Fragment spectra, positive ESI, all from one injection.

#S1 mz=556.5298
strong (>30%): 283.262 [C18H35O2+] 311.293 [C20H39O2+] 556.529 [C34H70NO4+ precursor]
medium (5-30%): 89.059 240.116 257.096 265.164 284.266 312.295 503.293
weak (<5%): 86.103 221.139 284.178 407.094
Ion formula probably C34H70NO4+. Elutes at 7.9 min.

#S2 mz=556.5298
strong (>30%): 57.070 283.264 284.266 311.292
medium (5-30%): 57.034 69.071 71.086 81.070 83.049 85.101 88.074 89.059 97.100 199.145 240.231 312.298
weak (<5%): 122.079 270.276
Ion formula probably C34H70NO4+. Elutes at 7.9 min.

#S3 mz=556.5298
strong (>30%): 283.263 [C18H35O2+] 284.267 311.294 [C20H39O2+]
medium (5-30%): 57.070 [C4H9+] 71.085 [C5H11+] 81.071 85.100 [C6H13+] 95.086 [C7H11+] 109.101 [C8H13+] 111.117 [C8H15+] 285.268 312.297
weak (<5%): 60.044 67.052 83.084 93.057 237.165 270.276
Ion formula probably C34H70NO4+. Elutes at 8.0 min.

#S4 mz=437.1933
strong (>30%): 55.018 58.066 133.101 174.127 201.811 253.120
Ion formula probably C24H30NaO6+. This scan alone may not settle the call. Some main peaks are unassigned, so the spectrum may be mixed. Elutes at 8.0 min.

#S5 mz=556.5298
strong (>30%): 283.263 [C18H35O2+] 311.294 [C20H39O2+]
medium (5-30%): 57.070 [C4H9+] 58.073 71.084 83.086 [C6H11+] 97.099 145.075 255.912 284.266 312.298 313.298 479.326
weak (<5%): 85.100 95.086 133.087 139.111 224.236 [C15H30N+]
Ion formula probably C34H70NO4+. Elutes at 8.0 min.

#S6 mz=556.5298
strong (>30%): 283.264 [C18H35O2+] 311.295 [C20H39O2+] 312.298 556.529 [C34H70NO4+ precursor]
medium (5-30%): 89.060 146.095 284.266 285.268
weak (<5%): 57.071 85.100 [C6H13+] 89.045 124.079 243.161 299.144 318.296 539.415
Ion formula probably C34H70NO4+. This scan alone may not settle the call. Elutes at 8.0 min.
Candidates for C34H66O4 [M+NH4]+, with the chance of each: 2-hexadecanoyloxyethyl hexadecanoate, CCCCCCCCCCCCCCCC(=O)OCCOC(=O)CCCCCCCCCCCCCCC 9%; something else 91%

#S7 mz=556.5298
strong (>30%): 57.070 [C4H9+] 283.263 [C18H35O2+] 311.294 [C20H39O2+]
medium (5-30%): 55.054 [C4H7+] 81.070 [C6H9+] 85.101 [C6H13+] 89.060 95.085 [C7H11+] 97.101 [C7H13+] 284.265 312.296 313.298
weak (<5%): 71.086 [C5H11+] 73.031 83.083 109.102 291.138 471.224
Ion formula probably C34H70NO4+. Elutes at 8.0 min.

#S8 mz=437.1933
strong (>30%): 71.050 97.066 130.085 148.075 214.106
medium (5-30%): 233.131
Ion formula probably C24H30NaO6+. This scan alone may not settle the call. Elutes at 8.0 min.

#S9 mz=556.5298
strong (>30%): 283.263 [C18H35O2+] 311.294 [C20H39O2+] 312.297 556.530 [C34H70NO4+ precursor]
medium (5-30%): 67.055 [C5H7+] 85.037 89.060 193.122 [C12H17O2+] 245.255 284.265 285.275 311.874 313.295
weak (<5%): 58.065 113.132 [C8H17+] 213.217 311.902 493.286
Ion formula probably C34H70NO4+. Elutes at 8.0 min.

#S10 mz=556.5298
strong (>30%): 283.263 [C18H35O2+] 311.294 [C20H39O2+] 312.299
medium (5-30%): 57.070 [C4H9+] 67.055 [C5H7+] 71.086 [C5H11+] 73.028 [C3H5O2+] 83.085 [C6H11+] 89.059 122.083 284.266 285.269
weak (<5%): 55.054 [C4H7+] 85.102 94.073 95.086 [C7H11+] 118.087 286.287
Ion formula probably C34H70NO4+. Elutes at 8.0 min.

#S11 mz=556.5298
strong (>30%): 57.070 [C4H9+]
medium (5-30%): 55.054 [C4H7+] 56.058 67.053 [C5H7+] 69.071 71.086 [C5H11+] 73.028 [C3H5O2+] 81.069 [C6H9+] 85.100 [C6H13+] 87.044 [C4H7O2+] 95.085 [C7H11+] 104.070 111.119 121.100 125.096 [C8H13O+] 147.079 283.261 311.295 [C20H39O2+]
Ion formula probably C34H70NO4+. Elutes at 8.0 min.

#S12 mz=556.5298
strong (>30%): 283.262 [C18H35O2+] 311.293 [C20H39O2+] 556.530 [C34H70NO4+ precursor]
medium (5-30%): 60.044 155.097 284.264 312.299 388.335 492.331
weak (<5%): 57.070 [C4H9+] 90.062 95.085 [C7H11+] 167.950 285.268 290.268 [C16H36NO3+] 371.233 374.092 520.214
Ion formula probably C34H70NO4+. This scan alone may not settle the call. Elutes at 8.0 min.
Candidates for C34H66O4 [M+NH4]+, with the chance of each: 2-hexadecanoyloxyethyl hexadecanoate, CCCCCCCCCCCCCCCC(=O)OCCOC(=O)CCCCCCCCCCCCCCC 9%; something else 91%

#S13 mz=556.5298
strong (>30%): 283.263 [C18H35O2+] 311.295 [C20H39O2+] 312.298
medium (5-30%): 60.044 69.070 [C5H9+] 71.086 [C5H11+] 81.071 [C6H9+] 85.101 [C6H13+] 89.059 97.102 109.102 195.080 216.132 256.261 284.266 285.268 313.298 415.393
Ion formula probably C34H70NO4+. Elutes at 8.0 min.

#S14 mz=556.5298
strong (>30%): 283.263 [C18H35O2+] 311.294 [C20H39O2+] 312.297
medium (5-30%): 57.071 69.069 74.061 81.069 [C6H9+] 87.042 284.267 285.272 313.302
weak (<5%): 55.055 79.054 88.075 137.130
Ion formula probably C34H70NO4+. Elutes at 8.1 min.

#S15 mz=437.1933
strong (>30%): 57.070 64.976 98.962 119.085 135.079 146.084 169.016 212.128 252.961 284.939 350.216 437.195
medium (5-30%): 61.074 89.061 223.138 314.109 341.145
Ion formula probably C24H30NaO6+. This scan alone may not settle the call. Some main peaks are unassigned, so the spectrum may be mixed. Elutes at 8.1 min.

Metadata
Source: Tunicata
Instrument: 6545 Q-TOF LC/MS
Preparation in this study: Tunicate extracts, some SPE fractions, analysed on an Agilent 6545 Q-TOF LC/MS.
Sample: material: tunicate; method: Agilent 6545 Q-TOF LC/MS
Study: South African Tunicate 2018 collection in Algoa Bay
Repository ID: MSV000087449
